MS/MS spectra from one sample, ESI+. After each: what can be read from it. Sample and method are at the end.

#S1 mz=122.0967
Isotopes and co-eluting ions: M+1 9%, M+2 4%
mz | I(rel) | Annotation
79.0544 | 12 | C6H7+
81.0701 | 6 | C6H9+
122.0967 | 999 | precursor
Annotation?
Composition C8H12N+; not identified further. A better scan would help confirm this. Estimated probability 0.98. It comes off at 4.2 min. Energy setting: 30.

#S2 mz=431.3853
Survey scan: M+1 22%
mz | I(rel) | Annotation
65.0764 | 234 | 
81.0698 | 999 | C6H9+
83.0856 | 338 | C6H11+
95.0857 | 619 | C7H11+
197.1305 | 778 | 
197.1518 | 510 | 
228.1965 | 287 | C13H26NO2+
290.3045 | 249 | 
Identity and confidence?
Ion formula probably C24H51N2O4+. A better scan would help confirm this. Estimated probability 0.77. It comes off at 4.2 min. Energy setting: 30.

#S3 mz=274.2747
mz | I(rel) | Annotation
66.9268 | 13 | 
88.0757 | 29 | C4H10NO+
106.0866 | 28 | C4H12NO2+
198.7887 | 14 | 
199.2288 | 28 | 
256.2633 | 26 | C16H34NO+
274.2747 | 999 | precursor
Best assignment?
[M+H]+ of C16H35NO2; a weak lead is Lauryldiethanolamine, CCCCCCCCCCCCN(CCO)CCO or something close to it. Estimated probability 0.62. It comes off at 4.2 min. Energy setting: 30.
Candidates, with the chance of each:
- Lauryldiethanolamine, CCCCCCCCCCCCN(CCO)CCO as [M+H]+ 62%
- Palmitic acid, CCCCCCCCCCCCCCCC(=O)O as [M+NH4]+ 13%
- other 25%

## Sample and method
Sample origin: Homo sapiens
MS platform: Thermo Q Exactive Plus Orbitrap
Time: time point 19
Material: jejunum lumen supernatant
Method: HILIC, positive mode
Sample: factor: Time point 19
Dataset: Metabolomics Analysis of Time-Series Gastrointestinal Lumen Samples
